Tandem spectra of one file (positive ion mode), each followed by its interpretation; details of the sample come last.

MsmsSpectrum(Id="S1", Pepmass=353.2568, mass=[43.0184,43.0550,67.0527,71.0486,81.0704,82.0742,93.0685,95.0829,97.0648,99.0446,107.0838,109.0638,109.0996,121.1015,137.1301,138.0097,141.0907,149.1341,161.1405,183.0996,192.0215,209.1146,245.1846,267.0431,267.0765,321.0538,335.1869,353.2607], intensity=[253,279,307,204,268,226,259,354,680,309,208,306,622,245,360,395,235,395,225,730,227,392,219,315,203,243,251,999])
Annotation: Small ions: 161.1405 C6H17N4O+, 121.1015 C9H13+, 99.0446 C5H7O2+, 81.0704 C6H9+, 43.0550 C3H7+, 43.0184 C2H3O+. Formula: undetermined. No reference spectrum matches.

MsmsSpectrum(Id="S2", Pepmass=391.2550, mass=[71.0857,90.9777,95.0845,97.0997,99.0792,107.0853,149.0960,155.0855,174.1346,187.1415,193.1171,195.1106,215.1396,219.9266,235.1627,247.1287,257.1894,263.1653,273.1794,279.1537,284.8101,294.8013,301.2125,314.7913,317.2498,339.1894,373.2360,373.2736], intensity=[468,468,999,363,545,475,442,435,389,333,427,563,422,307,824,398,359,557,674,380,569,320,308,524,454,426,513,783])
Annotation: Small ions: 155.0855 C12H11+, 107.0853 C8H11+, 71.0857 C5H11+. Formula: undetermined. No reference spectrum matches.

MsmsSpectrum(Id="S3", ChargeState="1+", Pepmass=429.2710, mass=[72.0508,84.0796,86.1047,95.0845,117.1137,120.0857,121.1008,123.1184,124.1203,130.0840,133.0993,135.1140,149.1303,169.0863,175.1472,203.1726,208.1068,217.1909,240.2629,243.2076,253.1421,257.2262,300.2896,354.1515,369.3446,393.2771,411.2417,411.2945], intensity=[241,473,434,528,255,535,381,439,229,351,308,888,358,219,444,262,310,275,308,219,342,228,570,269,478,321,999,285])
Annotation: Small ions: 121.1008 C9H13+, 117.1137 C4H13N4+, 84.0796 C5H10N+. Formula: undetermined. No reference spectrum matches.

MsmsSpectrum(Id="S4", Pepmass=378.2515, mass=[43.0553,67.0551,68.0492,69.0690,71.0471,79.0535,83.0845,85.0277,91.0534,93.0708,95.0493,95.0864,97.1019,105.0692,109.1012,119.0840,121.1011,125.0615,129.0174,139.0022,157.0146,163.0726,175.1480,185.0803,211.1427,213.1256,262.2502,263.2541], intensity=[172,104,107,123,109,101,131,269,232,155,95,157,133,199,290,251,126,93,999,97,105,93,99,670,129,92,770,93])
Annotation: Small ions: 121.1011 C9H13+, 109.1012 C8H13+, 105.0692 C8H9+, 97.1019 C7H13+, 95.0864 C7H11+, 93.0708 C7H9+, 83.0845 C6H11+, 69.0690 C5H9+, 68.0492 C4H6N+, 67.0551 C5H7+, 43.0553 C3H7+. Formula: undetermined. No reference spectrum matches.

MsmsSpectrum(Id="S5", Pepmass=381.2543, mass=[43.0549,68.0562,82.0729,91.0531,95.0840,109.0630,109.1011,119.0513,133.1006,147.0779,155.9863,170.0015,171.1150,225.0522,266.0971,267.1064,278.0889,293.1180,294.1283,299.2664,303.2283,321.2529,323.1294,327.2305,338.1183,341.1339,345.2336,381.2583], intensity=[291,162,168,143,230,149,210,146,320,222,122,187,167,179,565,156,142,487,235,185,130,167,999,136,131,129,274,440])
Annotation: Neutral losses: 2 H2O to 345.2336. Small ions: 133.1006 C10H13+, 109.1011 C8H13+, 43.0549 C3H7+. Formula: undetermined. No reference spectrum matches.

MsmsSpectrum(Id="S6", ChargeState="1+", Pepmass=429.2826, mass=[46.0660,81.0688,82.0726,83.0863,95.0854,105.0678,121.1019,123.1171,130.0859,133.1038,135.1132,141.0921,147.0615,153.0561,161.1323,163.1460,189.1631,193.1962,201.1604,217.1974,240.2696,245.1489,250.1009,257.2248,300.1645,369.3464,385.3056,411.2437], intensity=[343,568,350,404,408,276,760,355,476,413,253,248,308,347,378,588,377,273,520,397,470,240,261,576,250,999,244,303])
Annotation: Small ions: 161.1323 C12H17+, 123.1171 C9H15+, 121.1019 C9H13+, 95.0854 C7H11+, 83.0863 C6H11+, 46.0660 C2H8N+. Formula: undetermined. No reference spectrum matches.

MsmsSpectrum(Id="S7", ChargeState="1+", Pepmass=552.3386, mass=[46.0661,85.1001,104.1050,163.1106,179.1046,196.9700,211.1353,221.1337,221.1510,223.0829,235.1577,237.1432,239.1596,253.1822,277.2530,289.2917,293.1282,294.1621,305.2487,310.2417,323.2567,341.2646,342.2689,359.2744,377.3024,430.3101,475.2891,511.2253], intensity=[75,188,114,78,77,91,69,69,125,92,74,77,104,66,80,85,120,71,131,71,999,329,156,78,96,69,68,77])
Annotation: Small ions: 85.1001 C6H13+, 46.0661 C2H8N+. Formula: undetermined. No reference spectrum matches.

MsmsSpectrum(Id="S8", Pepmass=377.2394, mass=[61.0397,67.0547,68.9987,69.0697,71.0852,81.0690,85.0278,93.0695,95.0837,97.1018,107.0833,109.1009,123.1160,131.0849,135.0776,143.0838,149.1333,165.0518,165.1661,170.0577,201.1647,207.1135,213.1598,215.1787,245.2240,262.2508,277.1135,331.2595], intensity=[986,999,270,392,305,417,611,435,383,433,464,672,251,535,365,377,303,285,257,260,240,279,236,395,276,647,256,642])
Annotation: Small ions: 149.1333 C11H17+, 131.0849 C10H11+, 109.1009 C8H13+, 97.1018 C7H13+, 93.0695 C7H9+, 85.0278 C4H5O2+, 71.0852 C5H11+, 69.0697 C5H9+, 67.0547 C5H7+. Formula: undetermined. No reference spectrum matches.

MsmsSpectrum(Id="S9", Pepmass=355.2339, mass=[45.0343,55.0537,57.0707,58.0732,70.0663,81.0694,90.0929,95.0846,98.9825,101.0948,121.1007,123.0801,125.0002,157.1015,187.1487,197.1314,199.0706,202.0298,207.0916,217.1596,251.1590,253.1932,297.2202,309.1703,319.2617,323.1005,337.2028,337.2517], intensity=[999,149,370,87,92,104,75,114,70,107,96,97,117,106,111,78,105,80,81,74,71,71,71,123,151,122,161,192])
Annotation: Small ions: 157.1015 C12H13+, 121.1007 C9H13+, 81.0694 C6H9+, 57.0707 C4H9+, 55.0537 C4H7+, 45.0343 C2H5O+. Formula: undetermined. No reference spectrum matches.

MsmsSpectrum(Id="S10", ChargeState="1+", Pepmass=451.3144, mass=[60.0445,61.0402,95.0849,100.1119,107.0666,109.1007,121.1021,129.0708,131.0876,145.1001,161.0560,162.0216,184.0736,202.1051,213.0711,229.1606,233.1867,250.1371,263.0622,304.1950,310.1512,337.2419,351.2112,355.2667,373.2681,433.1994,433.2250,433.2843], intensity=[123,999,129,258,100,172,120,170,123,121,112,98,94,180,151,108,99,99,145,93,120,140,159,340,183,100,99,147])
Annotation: Neutral losses: C6H6 to 373.2681. Small ions: 129.0708 C10H9+, 121.1021 C9H13+, 109.1007 C8H13+, 100.1119 C6H14N+, 95.0849 C7H11+, 60.0445 C2H6NO+. Formula: undetermined. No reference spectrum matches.

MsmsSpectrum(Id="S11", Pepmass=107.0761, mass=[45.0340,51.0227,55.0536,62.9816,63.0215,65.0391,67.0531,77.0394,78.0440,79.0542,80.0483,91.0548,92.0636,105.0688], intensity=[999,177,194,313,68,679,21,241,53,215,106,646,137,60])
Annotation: Formula: undetermined. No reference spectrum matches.

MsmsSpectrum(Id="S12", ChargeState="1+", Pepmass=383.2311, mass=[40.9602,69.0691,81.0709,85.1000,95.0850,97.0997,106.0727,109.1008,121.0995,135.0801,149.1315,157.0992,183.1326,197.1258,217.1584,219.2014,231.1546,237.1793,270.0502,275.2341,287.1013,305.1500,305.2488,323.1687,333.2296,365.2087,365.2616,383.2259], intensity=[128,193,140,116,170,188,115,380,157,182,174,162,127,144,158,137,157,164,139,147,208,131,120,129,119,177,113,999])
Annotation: Small ions: 109.1008 C8H13+, 95.0850 C7H11+, 85.1000 C6H13+, 81.0709 C6H9+, 69.0691 C5H9+. Formula: undetermined. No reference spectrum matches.

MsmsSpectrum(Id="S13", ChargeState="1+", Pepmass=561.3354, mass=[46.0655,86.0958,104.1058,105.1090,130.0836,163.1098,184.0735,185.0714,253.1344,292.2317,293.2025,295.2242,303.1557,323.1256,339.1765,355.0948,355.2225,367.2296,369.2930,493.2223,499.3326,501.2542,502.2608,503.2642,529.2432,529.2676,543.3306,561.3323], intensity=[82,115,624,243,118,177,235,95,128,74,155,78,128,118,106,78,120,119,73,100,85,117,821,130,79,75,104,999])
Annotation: Neutral losses: C3H9N to 502.2608. Small ions: 104.1058 C5H14NO+, 86.0958 C5H12N+, 46.0655 C2H8N+. Formula: undetermined. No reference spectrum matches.

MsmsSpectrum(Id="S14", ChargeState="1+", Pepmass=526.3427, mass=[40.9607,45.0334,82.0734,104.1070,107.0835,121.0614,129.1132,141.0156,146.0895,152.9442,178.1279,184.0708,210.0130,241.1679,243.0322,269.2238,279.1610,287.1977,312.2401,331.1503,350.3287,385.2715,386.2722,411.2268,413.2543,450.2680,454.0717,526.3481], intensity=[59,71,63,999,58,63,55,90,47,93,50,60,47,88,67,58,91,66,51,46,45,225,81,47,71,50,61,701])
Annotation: Small ions: 104.1070 C5H14NO+, 45.0334 C2H5O+. Formula: undetermined. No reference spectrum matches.

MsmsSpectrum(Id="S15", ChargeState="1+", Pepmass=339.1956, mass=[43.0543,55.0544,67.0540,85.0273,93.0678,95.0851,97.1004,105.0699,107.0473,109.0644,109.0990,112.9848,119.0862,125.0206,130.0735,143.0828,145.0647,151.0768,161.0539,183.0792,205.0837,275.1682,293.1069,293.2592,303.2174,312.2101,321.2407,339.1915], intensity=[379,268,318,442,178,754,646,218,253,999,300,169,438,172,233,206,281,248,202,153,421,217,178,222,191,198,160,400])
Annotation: Ion formula probably C22H27O3+.

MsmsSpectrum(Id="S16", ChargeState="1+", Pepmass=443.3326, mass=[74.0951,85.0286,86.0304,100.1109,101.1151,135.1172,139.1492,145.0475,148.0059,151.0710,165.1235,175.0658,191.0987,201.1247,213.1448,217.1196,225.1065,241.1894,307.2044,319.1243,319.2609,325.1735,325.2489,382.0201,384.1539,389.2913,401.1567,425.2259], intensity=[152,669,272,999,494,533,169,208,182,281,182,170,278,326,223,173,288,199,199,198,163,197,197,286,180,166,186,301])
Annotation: Small ions: 135.1172 C10H15+, 100.1109 C6H14N+, 85.0286 C4H5O2+, 74.0951 C4H12N+. Formula: undetermined. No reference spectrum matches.

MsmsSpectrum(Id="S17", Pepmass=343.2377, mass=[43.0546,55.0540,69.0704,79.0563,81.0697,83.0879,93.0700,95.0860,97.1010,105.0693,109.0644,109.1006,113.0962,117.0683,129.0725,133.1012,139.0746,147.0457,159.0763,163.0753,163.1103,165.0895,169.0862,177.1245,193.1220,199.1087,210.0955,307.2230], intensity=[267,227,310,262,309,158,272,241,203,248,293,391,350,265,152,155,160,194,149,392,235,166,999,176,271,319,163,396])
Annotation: Small ions: 133.1012 C10H13+, 109.1006 C8H13+, 105.0693 C8H9+, 97.1010 C7H13+, 95.0860 C7H11+, 93.0700 C7H9+, 81.0697 C6H9+, 69.0704 C5H9+, 55.0540 C4H7+, 43.0546 C3H7+. Formula: undetermined. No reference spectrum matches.

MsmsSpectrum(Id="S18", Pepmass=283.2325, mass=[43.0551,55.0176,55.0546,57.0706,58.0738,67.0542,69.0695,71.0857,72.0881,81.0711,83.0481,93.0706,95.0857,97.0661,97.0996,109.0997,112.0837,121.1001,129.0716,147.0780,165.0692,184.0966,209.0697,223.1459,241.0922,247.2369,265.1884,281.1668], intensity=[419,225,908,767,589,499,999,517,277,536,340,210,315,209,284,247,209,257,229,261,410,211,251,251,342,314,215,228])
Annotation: Small ions: 71.0857 C5H11+, 69.0695 C5H9+, 67.0542 C5H7+, 57.0706 C4H9+, 55.0546 C4H7+, 55.0176 C3H3O+, 43.0551 C3H7+. Formula: undetermined. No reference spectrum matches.

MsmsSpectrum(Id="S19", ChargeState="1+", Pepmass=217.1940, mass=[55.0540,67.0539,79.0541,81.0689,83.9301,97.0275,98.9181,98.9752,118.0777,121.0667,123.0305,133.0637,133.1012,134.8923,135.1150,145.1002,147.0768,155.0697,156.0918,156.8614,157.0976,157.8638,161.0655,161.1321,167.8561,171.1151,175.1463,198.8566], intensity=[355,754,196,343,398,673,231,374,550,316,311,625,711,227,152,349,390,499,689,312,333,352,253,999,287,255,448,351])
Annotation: Ion formula probably C16H25+. This spectrum alone may not be enough to confirm it. Some main peaks are unassigned, so the spectrum may be mixed.

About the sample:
Sample origin: Homo sapiens
Acquired on: 6545 Q-TOF LC/MS
Study: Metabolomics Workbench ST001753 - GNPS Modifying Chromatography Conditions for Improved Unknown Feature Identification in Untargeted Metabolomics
Tags: GNPS
Repository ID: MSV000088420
